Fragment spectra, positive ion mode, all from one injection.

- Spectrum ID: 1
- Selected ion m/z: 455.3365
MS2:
107.0870 (0.02) C8H11+;
115.0370 (0.11) C3H8NaO3+;
121.0998 (0.03);
133.1063 (0.02);
147.1182 (0.02) C11H15+;
149.0129 (0.02);
149.1321 (0.03) C11H17+;
159.1173 (0.02) C12H15+;
161.1321 (0.03) C12H17+;
177.1643 (0.04) C13H21+;
189.1670 (0.02);
199.1349 (0.02) C11H19O3+;
201.1655 (0.02) C15H21+;
203.1827 (0.04);
217.1640 (0.03);
263.1676 (0.02);
363.2855 (0.02);
387.2574 (0.03);
405.2714 (0.04);
439.3216 (0.02);
455.3364 (1.00) C24H48NaO6+ (precursor)
Interpretation: C24H48NaO6+; most likely C24H48O6 as [M+Na]+. No structure assigned. A better scan would help confirm this. Observed at 449 s.

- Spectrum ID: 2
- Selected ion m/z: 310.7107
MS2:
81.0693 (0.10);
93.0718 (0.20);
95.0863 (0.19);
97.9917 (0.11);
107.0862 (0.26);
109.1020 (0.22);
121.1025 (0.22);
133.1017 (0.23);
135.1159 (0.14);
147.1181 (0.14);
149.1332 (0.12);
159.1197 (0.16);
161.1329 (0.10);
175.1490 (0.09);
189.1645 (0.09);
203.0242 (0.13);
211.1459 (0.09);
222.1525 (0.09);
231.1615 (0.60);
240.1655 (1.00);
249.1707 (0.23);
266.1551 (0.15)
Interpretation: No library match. No formula scored well. Small ions: 109.1020 C8H13+, 107.0862 C8H11+, 95.0863 C7H11+. Observed at 451 s.

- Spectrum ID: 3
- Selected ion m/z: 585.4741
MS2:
81.0697 (0.07) C6H9+;
95.0860 (0.07) C7H11+;
109.1008 (0.08) C8H13+;
121.1014 (0.06) C9H13+;
123.1178 (0.08) C9H15+;
135.1175 (0.09) C10H15+;
137.1335 (0.07) C10H17+;
161.1343 (0.06);
165.1293 (0.06);
217.1957 (0.08) C16H25+;
235.2070 (0.06) C16H27O+;
243.2124 (0.06) C18H27+;
253.2178 (0.09) C16H29O2+;
261.2231 (0.27) C18H29O+;
279.2341 (1.00) C18H31O2+;
280.2374 (0.21);
297.2439 (0.23) C18H33O3+;
298.2491 (0.06);
561.3496 (0.19);
562.3528 (0.06);
567.4639 (0.09) C34H63O6+ (loss of H2O);
579.3592 (0.08)
Interpretation: Best ion formula, uncertain: C34H65O7+. Observed at 454 s.

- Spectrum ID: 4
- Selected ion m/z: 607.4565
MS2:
165.0911 (0.01) C10H13O2+;
293.2100 (0.04) C16H30NaO3+;
337.2362 (0.26) C18H34NaO4+;
338.2413 (0.06);
339.2377 (0.01);
355.2362 (0.01);
371.2085 (0.01);
442.2336 (0.01);
605.4269 (0.02);
607.4572 (1.00) C34H64NaO7+ (precursor)
Interpretation: Best ion formula, uncertain: C34H64NaO7+. Observed at 454 s.

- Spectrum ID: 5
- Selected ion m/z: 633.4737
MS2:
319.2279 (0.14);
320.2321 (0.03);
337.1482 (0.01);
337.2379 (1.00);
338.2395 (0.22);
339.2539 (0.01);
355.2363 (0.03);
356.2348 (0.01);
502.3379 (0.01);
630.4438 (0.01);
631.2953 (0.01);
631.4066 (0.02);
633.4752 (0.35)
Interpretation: C36H66NaO7+; most likely C36H66O7 as [M+Na]+. No structure assigned. Observed at 477 s.
Candidates for C36H66O7 [M+Na]+, with the chance of each: CCCCCC=CCC(O)C(O)CCCCCCCC(=O)OC(CCCCCCCC(=O)O)C(O)CC=CCCCCC (in silico), p=0.06; CCCCCC=CCC(O)C(O)CCCCCCCC(=O)OC(CC=CCCCCC)C(O)CCCCCCCC(=O)O (in silico), p=0.03; CCCCCCC(O)CC=CCCCCCCC(O)C(=O)OC(CCCCCCC=CCC(O)CCCCCC)C(=O)O (in silico), p=0.03; other, p=0.88

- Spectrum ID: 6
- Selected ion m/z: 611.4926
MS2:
81.0700 (0.07) C6H9+;
95.0867 (0.17) C7H11+;
109.1006 (0.15) C8H13+;
121.1021 (0.06) C9H13+;
123.1183 (0.12) C9H15+;
131.0872 (0.04);
137.1335 (0.07) C10H17+;
145.1009 (0.06) C11H13+;
149.1341 (0.06) C11H17+;
163.1494 (0.05) C12H19+;
165.0932 (0.10);
165.1284 (0.05) C11H17O+;
173.1178 (0.08) C9H17O3+;
173.1396 (0.06);
223.1705 (0.08) C14H23O2+;
243.2152 (0.06);
261.2248 (0.30);
262.2284 (0.05);
279.2341 (1.00) C18H31O2+;
280.2392 (0.14);
297.2456 (0.19) C18H33O3+;
593.4744 (0.05)
Interpretation: Best ion formula, uncertain: C36H67O7+. This ion alone may not settle the call. Observed at 479 s.

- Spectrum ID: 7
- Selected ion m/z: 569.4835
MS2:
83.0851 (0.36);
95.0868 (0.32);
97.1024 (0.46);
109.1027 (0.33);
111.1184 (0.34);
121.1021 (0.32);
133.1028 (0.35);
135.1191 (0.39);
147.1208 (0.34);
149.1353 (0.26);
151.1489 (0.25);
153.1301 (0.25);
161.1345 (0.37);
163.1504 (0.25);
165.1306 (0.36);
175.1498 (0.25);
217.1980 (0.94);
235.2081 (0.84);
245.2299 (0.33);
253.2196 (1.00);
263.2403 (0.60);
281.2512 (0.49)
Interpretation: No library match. No formula scored well. Small ions: 151.1489 C11H19+, 133.1028 C10H13+, 121.1021 C9H13+, 111.1184 C8H15+, 109.1027 C8H13+, 97.1024 C7H13+, 95.0868 C7H11+, 83.0851 C6H11+. Observed at 506 s.

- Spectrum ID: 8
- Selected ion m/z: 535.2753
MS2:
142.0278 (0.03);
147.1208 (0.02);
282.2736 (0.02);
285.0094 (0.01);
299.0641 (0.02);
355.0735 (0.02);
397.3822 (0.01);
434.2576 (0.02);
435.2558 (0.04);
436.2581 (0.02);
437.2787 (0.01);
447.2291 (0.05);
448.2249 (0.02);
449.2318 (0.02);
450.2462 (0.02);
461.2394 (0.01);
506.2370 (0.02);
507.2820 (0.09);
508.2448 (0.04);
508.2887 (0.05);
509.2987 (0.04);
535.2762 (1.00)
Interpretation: Reads as siloxane background ion. A better scan would help confirm this. Observed at 521 s.

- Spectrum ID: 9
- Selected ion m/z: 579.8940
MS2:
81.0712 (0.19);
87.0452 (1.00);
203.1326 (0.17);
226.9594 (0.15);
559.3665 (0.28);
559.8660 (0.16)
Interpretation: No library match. No formula scored well. Small ions: 87.0452 C4H7O2+, 81.0712 C6H9+. Observed at 537 s.

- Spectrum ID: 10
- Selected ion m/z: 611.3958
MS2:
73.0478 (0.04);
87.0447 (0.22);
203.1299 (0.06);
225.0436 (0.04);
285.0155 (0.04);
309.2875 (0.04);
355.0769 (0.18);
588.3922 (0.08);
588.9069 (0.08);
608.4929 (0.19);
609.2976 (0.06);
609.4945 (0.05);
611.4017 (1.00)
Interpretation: Reads as siloxane background ion. A better scan would help confirm this. Observed at 552 s.

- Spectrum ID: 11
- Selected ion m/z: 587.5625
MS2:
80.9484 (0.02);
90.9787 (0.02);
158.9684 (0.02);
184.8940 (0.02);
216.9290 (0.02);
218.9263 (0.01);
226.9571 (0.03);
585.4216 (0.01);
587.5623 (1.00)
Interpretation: Reads as inorganic or metal-containing ion. Observed at 615 s.

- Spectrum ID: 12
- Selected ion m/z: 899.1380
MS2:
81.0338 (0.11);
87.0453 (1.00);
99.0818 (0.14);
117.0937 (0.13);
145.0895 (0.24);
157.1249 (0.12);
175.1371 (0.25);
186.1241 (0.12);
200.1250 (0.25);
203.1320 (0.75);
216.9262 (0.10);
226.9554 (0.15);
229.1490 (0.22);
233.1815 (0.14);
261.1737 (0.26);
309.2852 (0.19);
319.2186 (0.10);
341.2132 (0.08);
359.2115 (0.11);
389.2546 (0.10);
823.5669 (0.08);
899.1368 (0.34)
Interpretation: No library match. No formula scored well. Small ions: 99.0818 C6H11O+, 87.0453 C4H7O2+. Observed at 650 s.

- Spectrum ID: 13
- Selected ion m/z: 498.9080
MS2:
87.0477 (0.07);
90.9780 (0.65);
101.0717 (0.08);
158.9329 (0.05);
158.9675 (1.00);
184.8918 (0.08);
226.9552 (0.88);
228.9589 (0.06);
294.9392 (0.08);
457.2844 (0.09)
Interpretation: Probably not a sample metabolite as such: salt cluster ion, C7H3O10F6Na6+. Observed at 679 s.

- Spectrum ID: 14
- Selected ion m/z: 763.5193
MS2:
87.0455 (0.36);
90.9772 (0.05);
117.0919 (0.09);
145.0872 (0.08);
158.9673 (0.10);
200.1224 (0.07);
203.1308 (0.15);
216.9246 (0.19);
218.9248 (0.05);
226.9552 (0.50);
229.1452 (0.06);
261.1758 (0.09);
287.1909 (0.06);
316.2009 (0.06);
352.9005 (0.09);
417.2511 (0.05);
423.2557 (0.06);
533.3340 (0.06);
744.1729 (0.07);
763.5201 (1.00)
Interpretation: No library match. No formula scored well. Small ions: 145.0872 C7H13O3+, 117.0919 C6H13O2+, 87.0455 C4H7O2+. Observed at 681 s.

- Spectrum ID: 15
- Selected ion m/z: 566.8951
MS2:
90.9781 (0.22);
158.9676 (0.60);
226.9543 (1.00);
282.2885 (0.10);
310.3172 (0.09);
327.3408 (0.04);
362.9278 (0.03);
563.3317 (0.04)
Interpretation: Reads as inorganic or metal-containing ion. Observed at 682 s.

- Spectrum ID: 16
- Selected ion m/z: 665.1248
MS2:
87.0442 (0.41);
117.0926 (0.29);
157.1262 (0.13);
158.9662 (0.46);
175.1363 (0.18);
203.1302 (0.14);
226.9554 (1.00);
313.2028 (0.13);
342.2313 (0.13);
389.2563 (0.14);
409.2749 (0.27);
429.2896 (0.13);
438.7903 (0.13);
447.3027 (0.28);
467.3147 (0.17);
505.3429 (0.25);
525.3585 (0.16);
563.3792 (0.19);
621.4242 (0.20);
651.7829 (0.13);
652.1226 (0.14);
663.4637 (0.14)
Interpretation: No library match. No formula scored well. Small ions: 117.0926 C6H13O2+, 87.0442 C4H7O2+. Observed at 686 s.

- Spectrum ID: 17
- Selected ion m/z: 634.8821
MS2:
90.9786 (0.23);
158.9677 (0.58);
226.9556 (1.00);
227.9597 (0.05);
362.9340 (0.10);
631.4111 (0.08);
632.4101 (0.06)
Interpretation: Reads as inorganic or metal-containing ion. Observed at 687 s.

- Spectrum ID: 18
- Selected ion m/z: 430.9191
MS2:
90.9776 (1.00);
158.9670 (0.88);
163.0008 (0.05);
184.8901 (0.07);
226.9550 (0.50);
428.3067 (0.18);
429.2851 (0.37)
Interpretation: Probably not a sample metabolite as such: salt cluster ion, C6H6O12Na7+. Observed at 689 s.

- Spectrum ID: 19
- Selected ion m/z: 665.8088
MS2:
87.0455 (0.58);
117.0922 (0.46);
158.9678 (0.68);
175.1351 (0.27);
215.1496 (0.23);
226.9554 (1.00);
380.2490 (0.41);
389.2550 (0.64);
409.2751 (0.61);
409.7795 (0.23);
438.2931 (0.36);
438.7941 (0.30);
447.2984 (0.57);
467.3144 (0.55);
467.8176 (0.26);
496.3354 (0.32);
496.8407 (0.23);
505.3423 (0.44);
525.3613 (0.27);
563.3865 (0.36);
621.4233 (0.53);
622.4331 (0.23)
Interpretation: Reads as inorganic or metal-containing ion. A better scan would help confirm this. Observed at 691 s.

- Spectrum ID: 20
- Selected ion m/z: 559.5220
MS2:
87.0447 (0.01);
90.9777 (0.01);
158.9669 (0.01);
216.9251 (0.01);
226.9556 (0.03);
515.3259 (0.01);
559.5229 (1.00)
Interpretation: Reads as inorganic or metal-containing ion. Observed at 699 s.

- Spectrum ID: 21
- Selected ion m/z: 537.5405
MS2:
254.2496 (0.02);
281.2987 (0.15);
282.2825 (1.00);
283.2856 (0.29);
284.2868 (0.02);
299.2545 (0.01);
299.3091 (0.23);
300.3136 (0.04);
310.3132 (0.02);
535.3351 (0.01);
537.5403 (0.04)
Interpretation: Best ion formula, uncertain: C34H69N2O2+. A better scan would help confirm this. Some main peaks are unassigned, so the spectrum may be mixed. Observed at 701 s.

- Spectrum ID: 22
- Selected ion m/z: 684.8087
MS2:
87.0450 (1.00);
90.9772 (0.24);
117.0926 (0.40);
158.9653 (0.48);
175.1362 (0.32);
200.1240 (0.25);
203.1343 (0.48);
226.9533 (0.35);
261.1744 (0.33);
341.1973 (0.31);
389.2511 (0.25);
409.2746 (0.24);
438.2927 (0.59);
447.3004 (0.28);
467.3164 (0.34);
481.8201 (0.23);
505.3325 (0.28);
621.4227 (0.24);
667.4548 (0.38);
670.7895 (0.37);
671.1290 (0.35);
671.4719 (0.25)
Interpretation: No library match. No formula scored well. Small ions: 117.0926 C6H13O2+, 87.0450 C4H7O2+. Observed at 702 s.

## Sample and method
Species: Mus musculus
Acquired on: maXis
Preparation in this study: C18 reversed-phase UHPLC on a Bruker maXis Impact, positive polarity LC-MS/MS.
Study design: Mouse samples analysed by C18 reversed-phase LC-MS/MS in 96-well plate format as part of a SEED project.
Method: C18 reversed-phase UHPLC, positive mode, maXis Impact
Title: SEED - select analysis files
